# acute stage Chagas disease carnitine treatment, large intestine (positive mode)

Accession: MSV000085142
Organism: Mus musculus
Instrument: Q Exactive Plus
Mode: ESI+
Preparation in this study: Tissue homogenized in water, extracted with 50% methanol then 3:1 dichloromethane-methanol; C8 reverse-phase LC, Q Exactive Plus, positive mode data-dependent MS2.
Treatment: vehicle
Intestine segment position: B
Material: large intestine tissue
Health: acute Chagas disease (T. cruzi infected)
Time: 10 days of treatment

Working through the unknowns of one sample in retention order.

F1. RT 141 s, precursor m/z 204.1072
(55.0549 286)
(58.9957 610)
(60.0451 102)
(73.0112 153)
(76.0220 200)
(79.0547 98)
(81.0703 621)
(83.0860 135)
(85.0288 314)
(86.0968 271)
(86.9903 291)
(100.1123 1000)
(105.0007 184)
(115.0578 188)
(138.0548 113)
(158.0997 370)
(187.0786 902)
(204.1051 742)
Small ions: 100.1123 C6H14N+, 86.0968 C5H12N+, 85.0288 C4H5O2+, 83.0860 C6H11+, 81.0703 C6H9+, 60.0451 C2H6NO+, 55.0549 C4H7+.

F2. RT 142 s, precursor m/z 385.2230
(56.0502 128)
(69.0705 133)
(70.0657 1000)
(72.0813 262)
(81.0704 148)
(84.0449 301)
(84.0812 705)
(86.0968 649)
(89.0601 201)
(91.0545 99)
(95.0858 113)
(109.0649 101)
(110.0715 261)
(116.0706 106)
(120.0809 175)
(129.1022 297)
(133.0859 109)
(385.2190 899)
Small ions: 120.0809 C8H10N+, 116.0706 C5H10NO2+, 110.0715 C5H8N3+, 95.0858 C7H11+, 91.0545 C7H7+, 89.0601 C4H9O2+, 86.0968 C5H12N+, 84.0812 C5H10N+, 84.0449 C4H6NO+, 81.0704 C6H9+, 72.0813 C4H10N+, 70.0657 C4H8N+, 69.0705 C5H9+, 56.0502 C3H6N+.

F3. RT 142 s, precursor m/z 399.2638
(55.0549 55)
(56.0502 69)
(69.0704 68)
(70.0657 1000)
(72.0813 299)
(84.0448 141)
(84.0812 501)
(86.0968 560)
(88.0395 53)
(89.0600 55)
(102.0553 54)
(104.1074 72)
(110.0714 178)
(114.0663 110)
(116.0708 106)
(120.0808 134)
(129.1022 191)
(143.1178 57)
Ranked ion formulas (unconfirmed): C24H35N2O3+, score 0.64. If right, neutral C24H34N2O3, [M+H]+. Assuming C24H35N2O3+: main product ions: 143.1178 C7H15N2O+, 129.1022 C6H13N2O+, 120.0808 C8H10N+, 116.0708 C5H10NO2+, 104.1074 C5H14NO+, 102.0553 C4H8NO2+, 88.0395 C3H6NO2+, 86.0968 C5H12N+, 84.0812 C5H10N+, 84.0448 C4H6NO+, 72.0813 C4H10N+, 70.0657 C4H8N+, 69.0704 C5H9+, 56.0502 C3H6N+, 55.0549 C4H7+.

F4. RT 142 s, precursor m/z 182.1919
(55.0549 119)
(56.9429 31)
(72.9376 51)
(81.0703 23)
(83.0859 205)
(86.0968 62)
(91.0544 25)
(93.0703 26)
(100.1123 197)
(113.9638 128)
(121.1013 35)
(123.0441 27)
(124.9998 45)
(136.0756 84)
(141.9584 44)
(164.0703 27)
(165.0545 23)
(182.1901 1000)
Best ion formula, uncertain: C12H24N+. Estimated probability 0.90.
Annotated peaks: 55.0549 = C4H7+; 81.0703 = C6H9+; 83.0859 = C6H11+ (loss of C6H13N); 86.0968 = C5H12N+ (loss of C7H12); 93.0703 = C7H9+ (loss of C5H15N); 100.1123 = C6H14N+ (loss of C6H10); 182.1901 = C12H24N+ (precursor)

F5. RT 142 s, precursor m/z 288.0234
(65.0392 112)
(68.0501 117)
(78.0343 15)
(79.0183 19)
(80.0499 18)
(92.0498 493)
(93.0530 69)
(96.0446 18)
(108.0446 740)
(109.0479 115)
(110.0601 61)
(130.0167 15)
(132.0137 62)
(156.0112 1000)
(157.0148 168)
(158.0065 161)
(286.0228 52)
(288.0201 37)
Small ions: 108.0446 C6H6NO+, 68.0501 C4H6N+, 65.0392 C5H5+.

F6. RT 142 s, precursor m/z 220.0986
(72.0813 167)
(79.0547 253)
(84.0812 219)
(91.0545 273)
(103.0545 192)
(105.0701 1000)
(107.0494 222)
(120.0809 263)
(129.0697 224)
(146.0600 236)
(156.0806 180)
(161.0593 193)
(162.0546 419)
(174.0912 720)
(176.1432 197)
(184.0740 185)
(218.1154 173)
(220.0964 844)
Best ion formula, uncertain: C12H14NO3+. Estimated probability 0.84.
Annotated peaks: 72.0813 = C4H10N+; 79.0547 = C6H7+; 84.0812 = C5H10N+; 91.0545 = C7H7+; 103.0545 = C8H7+; 105.0701 = C8H9+; 107.0494 = C7H7O+; 120.0809 = C8H10N+; 129.0697 = C10H9+ (loss of C2H5NO3); 146.0600 = C9H8NO+ (loss of C3H6O2); 156.0806 = C11H10N+ (loss of CH2O2 + H2O); 161.0593 = C10H9O2+ (loss of C2H5NO); 162.0546 = C9H8NO2+ (loss of C3H6O); 174.0912 = C11H12NO+ (loss of CH2O2); 220.0964 = C12H14NO3+ (precursor)

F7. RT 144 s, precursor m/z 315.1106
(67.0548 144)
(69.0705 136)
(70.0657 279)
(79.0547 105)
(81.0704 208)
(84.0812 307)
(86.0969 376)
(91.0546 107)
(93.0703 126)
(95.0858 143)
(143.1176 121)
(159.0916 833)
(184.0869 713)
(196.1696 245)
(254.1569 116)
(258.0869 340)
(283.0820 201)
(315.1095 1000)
Small ions: 159.0916 C10H11N2+, 95.0858 C7H11+, 93.0703 C7H9+, 91.0546 C7H7+, 86.0969 C5H12N+, 84.0812 C5H10N+, 81.0704 C6H9+, 79.0547 C6H7+, 70.0657 C4H8N+, 69.0705 C5H9+, 67.0548 C5H7+.

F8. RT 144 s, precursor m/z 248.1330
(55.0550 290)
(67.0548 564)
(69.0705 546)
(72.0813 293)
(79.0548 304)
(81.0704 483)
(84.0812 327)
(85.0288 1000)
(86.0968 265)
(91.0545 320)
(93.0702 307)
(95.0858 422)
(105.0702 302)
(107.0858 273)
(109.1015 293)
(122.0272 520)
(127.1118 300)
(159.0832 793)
Small ions: 109.1015 C8H13+, 95.0858 C7H11+, 86.0968 C5H12N+, 85.0288 C4H5O2+, 84.0812 C5H10N+, 81.0704 C6H9+, 72.0813 C4H10N+, 69.0705 C5H9+, 67.0548 C5H7+, 55.0550 C4H7+.

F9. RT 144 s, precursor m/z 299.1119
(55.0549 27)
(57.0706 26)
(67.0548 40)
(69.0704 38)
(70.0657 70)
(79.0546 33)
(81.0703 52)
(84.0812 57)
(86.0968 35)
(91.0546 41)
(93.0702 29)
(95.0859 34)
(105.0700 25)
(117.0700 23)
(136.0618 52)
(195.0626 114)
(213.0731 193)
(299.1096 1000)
Small ions: 117.0700 C9H9+, 105.0700 C8H9+, 95.0859 C7H11+, 93.0702 C7H9+, 91.0546 C7H7+, 86.0968 C5H12N+, 84.0812 C5H10N+, 81.0703 C6H9+, 79.0546 C6H7+, 70.0657 C4H8N+, 69.0704 C5H9+, 67.0548 C5H7+, 57.0706 C4H9+, 55.0549 C4H7+.

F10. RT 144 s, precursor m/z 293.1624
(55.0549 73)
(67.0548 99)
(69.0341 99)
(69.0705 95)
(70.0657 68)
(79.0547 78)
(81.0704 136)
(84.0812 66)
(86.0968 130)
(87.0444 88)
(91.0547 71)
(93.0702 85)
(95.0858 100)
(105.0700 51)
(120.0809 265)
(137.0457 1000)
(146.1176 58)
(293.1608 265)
Small ions: 120.0809 C8H10N+, 105.0700 C8H9+, 95.0858 C7H11+, 93.0702 C7H9+, 91.0547 C7H7+, 87.0444 C4H7O2+, 86.0968 C5H12N+, 84.0812 C5H10N+, 81.0704 C6H9+, 79.0547 C6H7+, 70.0657 C4H8N+, 69.0705 C5H9+, 69.0341 C4H5O+, 67.0548 C5H7+, 55.0549 C4H7+.

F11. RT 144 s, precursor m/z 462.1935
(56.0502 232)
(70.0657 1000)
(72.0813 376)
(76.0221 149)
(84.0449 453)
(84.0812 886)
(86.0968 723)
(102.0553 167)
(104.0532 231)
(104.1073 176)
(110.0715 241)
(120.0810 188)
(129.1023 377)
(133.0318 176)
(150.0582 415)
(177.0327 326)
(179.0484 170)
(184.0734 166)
Best ion formula, uncertain: C19H32N3O8S+. This scan alone may not settle the call. Estimated probability 0.80.
Annotated peaks: 56.0502 = C3H6N+; 70.0657 = C4H8N+; 72.0813 = C4H10N+; 76.0221 = C2H6NS+; 84.0449 = C4H6NO+; 84.0812 = C5H10N+; 86.0968 = C5H12N+; 102.0553 = C4H8NO2+; 104.0532 = C4H10NS+; 104.1073 = C5H14NO+; 110.0715 = C5H8N3+; 120.0810 = C8H10N+; 129.1023 = C6H13N2O+; 133.0318 = C5H9O2S+; 150.0582 = C5H12NO2S+; 177.0327 = C5H9N2O3S+; 179.0484 = C5H11N2O3S+; 184.0734 = C9H12O4+•

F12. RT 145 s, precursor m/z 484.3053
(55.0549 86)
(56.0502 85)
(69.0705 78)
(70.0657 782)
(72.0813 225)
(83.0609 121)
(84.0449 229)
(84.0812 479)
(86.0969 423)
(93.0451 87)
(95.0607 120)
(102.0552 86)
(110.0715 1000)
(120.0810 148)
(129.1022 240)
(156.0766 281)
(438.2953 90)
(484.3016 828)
Small ions: 156.0766 C6H10N3O2+, 120.0810 C8H10N+, 110.0715 C5H8N3+, 102.0552 C4H8NO2+, 95.0607 C5H7N2+, 93.0451 C5H5N2+, 86.0969 C5H12N+, 84.0812 C5H10N+, 84.0449 C4H6NO+, 83.0609 C4H7N2+, 72.0813 C4H10N+, 70.0657 C4H8N+, 69.0705 C5H9+, 56.0502 C3H6N+, 55.0549 C4H7+.

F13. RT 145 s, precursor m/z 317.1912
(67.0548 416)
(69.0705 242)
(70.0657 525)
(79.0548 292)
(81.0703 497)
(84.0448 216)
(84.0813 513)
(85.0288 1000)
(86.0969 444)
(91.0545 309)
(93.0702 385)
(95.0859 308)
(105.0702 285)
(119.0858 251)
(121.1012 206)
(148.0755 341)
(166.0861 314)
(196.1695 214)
Best ion formula, uncertain: C15H29N2O3S+. This scan alone may not settle the call. Estimated probability 0.79.
Annotated peaks: 67.0548 = C5H7+; 69.0705 = C5H9+; 70.0657 = C4H8N+; 79.0548 = C6H7+; 81.0703 = C6H9+; 84.0448 = C4H6NO+; 84.0813 = C5H10N+; 85.0288 = C4H5O2+; 86.0969 = C5H12N+; 91.0545 = C7H7+; 93.0702 = C7H9+; 95.0859 = C7H11+; 105.0702 = C8H9+; 119.0858 = C9H11+; 121.1012 = C9H13+; 148.0755 = C9H10NO+; 166.0861 = C9H12NO2+; 196.1695 = C12H22NO+

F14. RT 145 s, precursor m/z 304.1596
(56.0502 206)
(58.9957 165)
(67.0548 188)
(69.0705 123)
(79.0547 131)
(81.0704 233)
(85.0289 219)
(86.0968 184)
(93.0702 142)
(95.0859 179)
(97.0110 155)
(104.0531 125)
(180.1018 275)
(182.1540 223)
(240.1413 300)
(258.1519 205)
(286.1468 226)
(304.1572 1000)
Small ions: 95.0859 C7H11+, 93.0702 C7H9+, 86.0968 C5H12N+, 85.0289 C4H5O2+, 81.0704 C6H9+, 79.0547 C6H7+, 69.0705 C5H9+, 67.0548 C5H7+, 56.0502 C3H6N+.

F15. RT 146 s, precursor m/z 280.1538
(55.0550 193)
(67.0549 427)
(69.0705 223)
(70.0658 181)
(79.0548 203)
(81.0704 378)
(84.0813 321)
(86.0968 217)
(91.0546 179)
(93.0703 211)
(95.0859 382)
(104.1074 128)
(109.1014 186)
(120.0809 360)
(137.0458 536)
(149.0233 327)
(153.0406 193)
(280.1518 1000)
Small ions: 120.0809 C8H10N+, 109.1014 C8H13+, 104.1074 C5H14NO+, 95.0859 C7H11+, 93.0703 C7H9+, 91.0546 C7H7+, 86.0968 C5H12N+, 84.0813 C5H10N+, 81.0704 C6H9+, 79.0548 C6H7+, 70.0658 C4H8N+, 69.0705 C5H9+, 67.0549 C5H7+, 55.0550 C4H7+.

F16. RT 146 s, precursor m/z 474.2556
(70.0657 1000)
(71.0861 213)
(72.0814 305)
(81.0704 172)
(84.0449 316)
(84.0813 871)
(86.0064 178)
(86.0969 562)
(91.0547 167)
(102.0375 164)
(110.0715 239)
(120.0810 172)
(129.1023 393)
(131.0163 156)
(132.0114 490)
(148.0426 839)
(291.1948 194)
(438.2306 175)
Likely formula C23H39NO7S ([M+H]+, ion C23H40NO7S+). Estimated probability 0.71.
Annotated peaks: 70.0657 = C4H8N+; 71.0861 = C5H11+; 72.0814 = C4H10N+; 81.0704 = C6H9+; 84.0449 = C4H6NO+; 84.0813 = C5H10N+; 86.0064 = C3H4NS+; 86.0969 = C5H12N+; 91.0547 = C7H7+; 102.0375 = C4H8NS+; 120.0810 = C8H10N+; 131.0163 = C5H7O2S+; 132.0114 = C4H6NO2S+; 148.0426 = C5H10NO2S+; 291.1948 = C18H27O3+; 438.2306 = C23H36NO5S+ (loss of 2 H2O)

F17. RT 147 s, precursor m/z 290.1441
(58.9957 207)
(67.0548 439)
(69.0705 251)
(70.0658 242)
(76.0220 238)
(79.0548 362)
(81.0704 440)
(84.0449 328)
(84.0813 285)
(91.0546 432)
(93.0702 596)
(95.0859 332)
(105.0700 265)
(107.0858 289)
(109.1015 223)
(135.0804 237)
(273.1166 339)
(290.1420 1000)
Best ion formula, uncertain: C13H24NO4S+. Estimated probability 0.64.
Annotated peaks: 58.9957 = C2H3S+; 67.0548 = C5H7+; 69.0705 = C5H9+; 70.0658 = C4H8N+; 76.0220 = C2H6NS+; 79.0548 = C6H7+; 81.0704 = C6H9+; 84.0449 = C4H6NO+; 84.0813 = C5H10N+; 91.0546 = C7H7+; 93.0702 = C7H9+; 95.0859 = C7H11+; 105.0700 = C8H9+; 107.0858 = C8H11+; 109.1015 = C8H13+; 135.0804 = C9H11O+; 273.1166 = C13H21O4S+ (loss of NH3); 290.1420 = C13H24NO4S+ (precursor)

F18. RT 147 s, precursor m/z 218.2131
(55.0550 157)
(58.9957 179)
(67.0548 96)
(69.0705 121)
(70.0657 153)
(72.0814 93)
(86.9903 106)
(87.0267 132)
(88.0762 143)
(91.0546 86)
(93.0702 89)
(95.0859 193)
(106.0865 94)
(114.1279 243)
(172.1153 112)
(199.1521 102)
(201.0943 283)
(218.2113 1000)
Small ions: 114.1279 C7H16N+, 106.0865 C4H12NO2+, 88.0762 C4H10NO+, 72.0814 C4H10N+.

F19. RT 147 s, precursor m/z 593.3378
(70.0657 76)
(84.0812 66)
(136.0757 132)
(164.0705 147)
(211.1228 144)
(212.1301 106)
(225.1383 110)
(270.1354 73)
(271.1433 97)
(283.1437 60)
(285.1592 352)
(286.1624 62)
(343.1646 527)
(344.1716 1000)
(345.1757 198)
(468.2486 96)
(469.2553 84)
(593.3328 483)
Small ions: 84.0812 C5H10N+, 70.0657 C4H8N+.

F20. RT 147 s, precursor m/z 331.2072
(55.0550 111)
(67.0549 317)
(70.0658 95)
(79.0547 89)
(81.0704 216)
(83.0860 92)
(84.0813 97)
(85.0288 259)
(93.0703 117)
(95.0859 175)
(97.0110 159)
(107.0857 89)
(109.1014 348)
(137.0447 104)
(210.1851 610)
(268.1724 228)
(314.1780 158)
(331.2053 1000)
Small ions: 109.1014 C8H13+, 107.0857 C8H11+, 95.0859 C7H11+, 93.0703 C7H9+, 85.0288 C4H5O2+, 84.0813 C5H10N+, 83.0860 C6H11+, 81.0704 C6H9+, 79.0547 C6H7+, 70.0658 C4H8N+, 67.0549 C5H7+, 55.0550 C4H7+.

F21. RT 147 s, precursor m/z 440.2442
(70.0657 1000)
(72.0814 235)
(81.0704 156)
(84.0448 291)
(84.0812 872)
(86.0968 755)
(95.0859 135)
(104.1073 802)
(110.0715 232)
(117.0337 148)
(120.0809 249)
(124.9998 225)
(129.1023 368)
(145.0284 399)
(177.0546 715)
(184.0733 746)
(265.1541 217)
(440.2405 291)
Small ions: 120.0809 C8H10N+, 110.0715 C5H8N3+, 104.1073 C5H14NO+, 95.0859 C7H11+, 86.0968 C5H12N+, 84.0812 C5H10N+, 84.0448 C4H6NO+, 81.0704 C6H9+, 72.0814 C4H10N+, 70.0657 C4H8N+.

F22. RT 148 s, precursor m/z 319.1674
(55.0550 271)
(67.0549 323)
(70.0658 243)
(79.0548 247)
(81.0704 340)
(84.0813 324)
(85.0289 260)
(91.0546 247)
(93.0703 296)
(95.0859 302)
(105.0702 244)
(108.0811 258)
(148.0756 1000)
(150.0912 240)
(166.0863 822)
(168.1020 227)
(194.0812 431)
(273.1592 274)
Ranked ion formulas (unconfirmed): C14H27N2O4S+, score 0.09. Small ions: 108.0811 C7H10N+, 105.0702 C8H9+, 95.0859 C7H11+, 93.0703 C7H9+, 91.0546 C7H7+, 85.0289 C4H5O2+, 84.0813 C5H10N+, 81.0704 C6H9+, 79.0548 C6H7+, 70.0658 C4H8N+, 67.0549 C5H7+, 55.0550 C4H7+.

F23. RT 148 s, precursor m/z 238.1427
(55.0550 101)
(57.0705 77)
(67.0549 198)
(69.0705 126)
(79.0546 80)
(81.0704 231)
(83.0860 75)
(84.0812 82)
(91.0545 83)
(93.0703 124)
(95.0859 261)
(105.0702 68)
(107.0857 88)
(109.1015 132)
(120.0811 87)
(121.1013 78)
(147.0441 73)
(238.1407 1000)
Ranked ion formulas (unconfirmed): C13H20NO3+, score 0.39. Small ions: 121.1013 C9H13+, 120.0811 C8H10N+, 109.1015 C8H13+, 107.0857 C8H11+, 105.0702 C8H9+, 95.0859 C7H11+, 93.0703 C7H9+, 91.0545 C7H7+, 84.0812 C5H10N+, 83.0860 C6H11+, 81.0704 C6H9+, 79.0546 C6H7+, 69.0705 C5H9+, 67.0549 C5H7+, 57.0705 C4H9+, 55.0550 C4H7+.

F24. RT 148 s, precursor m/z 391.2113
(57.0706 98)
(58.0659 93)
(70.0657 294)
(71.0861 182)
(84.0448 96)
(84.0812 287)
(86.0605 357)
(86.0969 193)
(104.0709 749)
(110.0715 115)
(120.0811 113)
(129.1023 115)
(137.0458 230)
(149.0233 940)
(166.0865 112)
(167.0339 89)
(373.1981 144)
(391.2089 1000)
Small ions: 120.0811 C8H10N+, 110.0715 C5H8N3+, 104.0709 C4H10NO2+, 86.0969 C5H12N+, 86.0605 C4H8NO+, 84.0812 C5H10N+, 84.0448 C4H6NO+, 71.0861 C5H11+, 70.0657 C4H8N+, 58.0659 C3H8N+, 57.0706 C4H9+.

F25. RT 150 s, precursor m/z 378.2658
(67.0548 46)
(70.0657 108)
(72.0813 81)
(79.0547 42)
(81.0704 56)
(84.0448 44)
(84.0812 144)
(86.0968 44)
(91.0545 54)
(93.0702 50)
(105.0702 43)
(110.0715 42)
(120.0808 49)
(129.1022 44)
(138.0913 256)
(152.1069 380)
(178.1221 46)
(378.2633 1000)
Ranked ion formulas (unconfirmed): C22H36NO4+, score 0.79. Assuming C22H36NO4+: fragment formulas: 178.1221 C11H16NO+, 152.1069 C9H14NO+, 138.0913 C8H12NO+, 120.0808 C8H10N+, 105.0702 C8H9+, 93.0702 C7H9+, 91.0545 C7H7+, 86.0968 C5H12N+, 84.0812 C5H10N+, 84.0448 C4H6NO+, 81.0704 C6H9+, 79.0547 C6H7+, 72.0813 C4H10N+, 70.0657 C4H8N+, 67.0548 C5H7+.
